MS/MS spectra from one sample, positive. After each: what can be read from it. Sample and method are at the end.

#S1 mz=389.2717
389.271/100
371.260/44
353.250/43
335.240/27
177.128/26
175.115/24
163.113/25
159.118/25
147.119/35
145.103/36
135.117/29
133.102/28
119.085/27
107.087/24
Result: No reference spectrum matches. Ranked ion formulas (unconfirmed): C21H41O4S+, score 0.23. Precursor loses H2O to 371.260, 2 H2O to 353.250, 3 H2O to 335.240. Fragments with one fitting formula: 135.117 C10H15+, 107.087 C8H11+. Elutes at 309 s.

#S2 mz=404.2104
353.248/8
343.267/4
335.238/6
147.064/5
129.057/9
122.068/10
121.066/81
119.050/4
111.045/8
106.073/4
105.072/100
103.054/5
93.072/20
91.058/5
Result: Tentative composition C23H26N5O2+. This scan alone may not settle the call. Some main peaks are unassigned, so the spectrum may be mixed. Elutes at 316 s.

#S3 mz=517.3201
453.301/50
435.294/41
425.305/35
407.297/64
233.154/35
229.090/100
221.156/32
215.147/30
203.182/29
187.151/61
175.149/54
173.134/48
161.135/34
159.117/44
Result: Likely formula C30H44O7 ([M+H]+, ion C30H45O7+). Elutes at 319 s.

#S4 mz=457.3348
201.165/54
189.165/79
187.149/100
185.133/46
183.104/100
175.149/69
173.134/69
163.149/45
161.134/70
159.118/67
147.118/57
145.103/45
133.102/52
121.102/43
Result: Ion formula C29H45O4+; adduct and structure open. (p = 0.93). Elutes at 322 s.
Structure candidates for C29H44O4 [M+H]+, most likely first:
30-Norhederagenin, C=C1CCC2(C(=O)O)CCC3(C)C(=CCC4C5(C)CCC(O)C(C)(CO)C5CCC43C)C2C1: 18%
other: 82%

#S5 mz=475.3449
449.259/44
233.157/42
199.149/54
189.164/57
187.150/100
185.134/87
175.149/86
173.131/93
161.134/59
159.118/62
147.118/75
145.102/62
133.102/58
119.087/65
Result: Tentative composition C29H47O5+. This ion alone may not settle the call. (p = 0.85). Elutes at 323 s.

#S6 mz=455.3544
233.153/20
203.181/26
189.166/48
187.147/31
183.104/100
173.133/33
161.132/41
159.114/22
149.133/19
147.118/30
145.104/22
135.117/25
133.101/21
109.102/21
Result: Tentative composition C30H47O3+. This scan alone may not settle the call. (p = 0.90). Elutes at 326 s.
Structure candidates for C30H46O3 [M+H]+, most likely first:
Abruslactone A, CC12CC(OC1=O)C1(C)CCC3(C)C(=CCC4C5(C)CCC(O)C(C)(C)C5CCC43C)C1C2: 12%
glycyrrhetaldehyde, CC1(C=O)CCC2(C)CCC3(C)C(=CC(=O)C4C5(C)CCC(O)C(C)(C)C5CCC43C)C2C1: 3%
other: 85%

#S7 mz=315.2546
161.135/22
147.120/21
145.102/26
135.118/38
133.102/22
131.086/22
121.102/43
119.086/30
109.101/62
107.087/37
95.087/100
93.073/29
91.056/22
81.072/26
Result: Likely formula C18H34O4 ([M+H]+, ion C18H35O4+). Elutes at 335 s.

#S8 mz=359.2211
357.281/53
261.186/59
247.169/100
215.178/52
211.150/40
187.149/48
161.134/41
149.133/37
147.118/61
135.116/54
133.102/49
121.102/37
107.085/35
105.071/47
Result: Likely formula C20H32O4 ([M+Na]+, ion C20H32NaO4+). This ion alone may not settle the call. (p = 0.78). Elutes at 337 s.

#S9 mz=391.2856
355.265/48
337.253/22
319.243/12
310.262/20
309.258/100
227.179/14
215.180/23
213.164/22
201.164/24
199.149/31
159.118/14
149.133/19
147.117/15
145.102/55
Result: Ion formula C24H39O4+; adduct and structure open. Class: Steroids and steroid derivatives. This scan alone may not settle the call. (p = 0.96). Elutes at 339 s.
Structure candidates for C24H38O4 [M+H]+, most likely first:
12-Ketolithocholic acid, CC(CCC(=O)O)C1CCC2C3CCC4CC(O)CCC4(C)C3CC(=O)C12C: 9%
3a,7k-chenodeoxy-cholic-acid, CC(CCC(=O)O)C1CCC2C3C(=O)CC4CC(O)CCC4(C)C3CCC12C: 7%
Apocholic acid, CC(CCC(=O)O)C1CCC2=C3CCC4CC(O)CCC4(C)C3CC(O)C21C: 7%
other: 77%

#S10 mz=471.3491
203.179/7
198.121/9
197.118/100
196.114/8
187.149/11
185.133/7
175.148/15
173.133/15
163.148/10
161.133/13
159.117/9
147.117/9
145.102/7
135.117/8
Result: Likely formula C30H46O4 ([M+H]+, ion C30H47O4+). (p = 0.87). Elutes at 339 s.

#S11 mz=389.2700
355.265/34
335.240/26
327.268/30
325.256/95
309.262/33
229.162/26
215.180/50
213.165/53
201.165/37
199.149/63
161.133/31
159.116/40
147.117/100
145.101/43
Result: [M+H]+ of C24H36O4; best candidate, uncertain: 3,12-Diketocholanic acid, CC(CCC(=O)O)C1CCC2C3CCC4CC(=O)CCC4(C)C3CC(=O)C12C. Class: Steroids and steroid derivatives. (p = 0.65). Elutes at 343 s.
Structure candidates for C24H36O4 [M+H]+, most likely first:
3,12-Diketocholanic acid, CC(CCC(=O)O)C1CCC2C3CCC4CC(=O)CCC4(C)C3CC(=O)C12C: 65%
7,12-Dioxo-5beta-cholan-24-oic acid, CC(CCC(=O)O)C1CCC2C3C(=O)CC4CCCCC4(C)C3CC(=O)C12C: 3%
other: 32%

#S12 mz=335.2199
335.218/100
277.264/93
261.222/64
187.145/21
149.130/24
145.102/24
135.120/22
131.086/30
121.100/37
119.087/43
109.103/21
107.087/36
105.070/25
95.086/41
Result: Likely formula C20H30O4 ([M+H]+, ion C20H31O4+). (p = 0.76). Elutes at 350 s.

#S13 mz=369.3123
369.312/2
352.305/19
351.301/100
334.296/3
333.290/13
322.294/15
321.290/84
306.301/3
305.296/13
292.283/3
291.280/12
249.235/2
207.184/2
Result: Likely formula C21H40N2O3 ([M+H]+, ion C21H41N2O3+). (p = 0.82). Elutes at 352 s.

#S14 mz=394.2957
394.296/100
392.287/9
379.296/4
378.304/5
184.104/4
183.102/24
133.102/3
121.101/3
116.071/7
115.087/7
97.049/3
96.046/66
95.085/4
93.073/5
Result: Tentative composition C23H40NO4+. This scan alone may not settle the call. (p = 0.78). Elutes at 353 s.

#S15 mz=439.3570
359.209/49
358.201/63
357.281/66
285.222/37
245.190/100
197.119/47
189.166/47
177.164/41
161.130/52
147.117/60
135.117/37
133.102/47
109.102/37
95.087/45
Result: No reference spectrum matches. No confident formula. Fragments with one fitting formula: 109.102 C8H13+, 95.087 C7H11+. Elutes at 357 s.

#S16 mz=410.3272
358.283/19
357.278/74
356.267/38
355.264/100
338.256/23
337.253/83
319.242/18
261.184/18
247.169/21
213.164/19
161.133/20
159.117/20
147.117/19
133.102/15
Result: Ion formula C24H44NO4+; adduct and structure open. Some main peaks are unassigned, so the spectrum may be mixed. Elutes at 359 s.

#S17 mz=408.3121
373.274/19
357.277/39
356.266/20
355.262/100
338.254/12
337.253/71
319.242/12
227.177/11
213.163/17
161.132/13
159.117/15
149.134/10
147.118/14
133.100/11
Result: Tentatively 7alpha-hydroxy-3-oxo-5beta-cholan-24-oate, CC(CCC(=O)O)C1CCC2C3C(O)CC4CC(=O)CCC4(C)C3CCC12C or a related isomer (C24H38O4, [M+NH4]+). (p = 0.66). Elutes at 360 s.
Structure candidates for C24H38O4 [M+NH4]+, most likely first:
7alpha-hydroxy-3-oxo-5beta-cholan-24-oate, CC(CCC(=O)O)C1CCC2C3C(O)CC4CC(=O)CCC4(C)C3CCC12C: 40%
12alpha-hydroxy-3-oxo-5beta-cholan-24-oate, CC(CCC(=O)O)C1CCC2C3CCC4CC(=O)CCC4(C)C3CC(O)C12C: 24%
3beta-Hydroxy-11-oxo-5beta-cholan-24-oic Acid, CC(CCC(=O)O)C1CCC2C3CCC4CC(O)CCC4(C)C3C(=O)CC12C: 6%
CC(CCC(=O)O)C1CCC2C3CC(=O)C4CC(O)CCC4(C)C3CCC12C: 5%
other: 25%

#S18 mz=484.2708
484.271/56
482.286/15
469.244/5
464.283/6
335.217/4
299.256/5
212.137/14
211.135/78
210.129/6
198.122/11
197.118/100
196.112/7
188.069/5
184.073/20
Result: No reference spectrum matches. Ranked ion formulas (unconfirmed): C25H42NO6S+, score 0.24. Elutes at 366 s.

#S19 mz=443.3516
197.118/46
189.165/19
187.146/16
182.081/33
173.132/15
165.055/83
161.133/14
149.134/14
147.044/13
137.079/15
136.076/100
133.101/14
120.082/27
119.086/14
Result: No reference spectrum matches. No confident formula. Elutes at 366 s.

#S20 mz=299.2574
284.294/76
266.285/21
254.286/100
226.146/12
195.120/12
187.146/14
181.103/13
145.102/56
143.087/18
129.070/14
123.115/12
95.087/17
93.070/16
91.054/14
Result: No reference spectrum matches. No confident formula. Fragments with one fitting formula: 93.070 C7H9+. Elutes at 370 s.

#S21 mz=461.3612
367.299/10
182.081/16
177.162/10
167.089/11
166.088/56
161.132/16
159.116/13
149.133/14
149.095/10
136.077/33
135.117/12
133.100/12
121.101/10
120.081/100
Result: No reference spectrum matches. No confident formula. Fragments with one fitting formula: 149.133 C11H17+, 135.117 C10H15+. Elutes at 370 s.

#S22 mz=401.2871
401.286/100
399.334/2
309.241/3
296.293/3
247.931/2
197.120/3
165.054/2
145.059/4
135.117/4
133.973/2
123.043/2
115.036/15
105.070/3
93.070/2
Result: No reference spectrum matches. No confident formula. Fragments with one fitting formula: 135.117 C10H15+, 93.070 C7H9+. Elutes at 375 s.

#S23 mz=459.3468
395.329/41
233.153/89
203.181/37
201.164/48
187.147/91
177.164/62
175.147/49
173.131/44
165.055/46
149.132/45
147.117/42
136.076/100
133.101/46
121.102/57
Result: Likely formula C29H46O4 ([M+H]+, ion C29H47O4+). Class: Prenol lipids. (p = 0.94). Elutes at 377 s.

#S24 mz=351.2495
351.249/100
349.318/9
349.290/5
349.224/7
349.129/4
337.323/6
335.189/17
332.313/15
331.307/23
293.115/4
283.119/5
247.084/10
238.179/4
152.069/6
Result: Ion formula C19H36NaO4+; adduct and structure open. This ion alone may not settle the call. Elutes at 384 s.

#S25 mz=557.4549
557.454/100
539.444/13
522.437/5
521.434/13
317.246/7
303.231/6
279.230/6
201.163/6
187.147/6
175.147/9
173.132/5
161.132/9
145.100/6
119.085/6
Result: Tentative composition C36H61O4+. (p = 0.89). Elutes at 389 s.

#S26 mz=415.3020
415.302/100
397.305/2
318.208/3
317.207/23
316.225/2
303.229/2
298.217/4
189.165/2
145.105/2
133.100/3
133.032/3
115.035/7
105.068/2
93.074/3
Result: Likely formula C21H44O6 ([M+Na]+, ion C21H44NaO6+). This scan alone may not settle the call. (p = 0.81). Elutes at 394 s.

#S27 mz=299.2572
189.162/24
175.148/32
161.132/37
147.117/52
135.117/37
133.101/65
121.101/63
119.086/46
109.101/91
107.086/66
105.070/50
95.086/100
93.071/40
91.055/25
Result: Tentatively the lipid FA 18:1;O (C18H34O3, [M+H]+). (p = 0.51). Elutes at 397 s.

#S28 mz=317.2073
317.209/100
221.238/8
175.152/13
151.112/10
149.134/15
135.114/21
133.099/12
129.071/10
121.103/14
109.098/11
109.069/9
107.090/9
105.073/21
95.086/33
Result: Ion formula C18H30NaO3+; adduct and structure open. This ion alone may not settle the call. Elutes at 398 s.

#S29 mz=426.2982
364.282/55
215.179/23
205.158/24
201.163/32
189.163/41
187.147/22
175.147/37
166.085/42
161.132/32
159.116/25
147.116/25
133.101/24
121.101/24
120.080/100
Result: Probably FA 18:3 amide of phenylalanine, C27H39NO3, as [M+H]+. (p = 0.80). Elutes at 400 s.

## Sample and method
Source: Mus musculus
Mass spectrometer: impact
Extract: methanol-water (1:1)
Material: caecum tissue
Method: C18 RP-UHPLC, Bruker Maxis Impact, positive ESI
Health: healthy
Title: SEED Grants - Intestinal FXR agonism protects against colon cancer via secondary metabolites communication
Keywords: SEED Grants, Mouse, GNPS, Metabolomics
Repository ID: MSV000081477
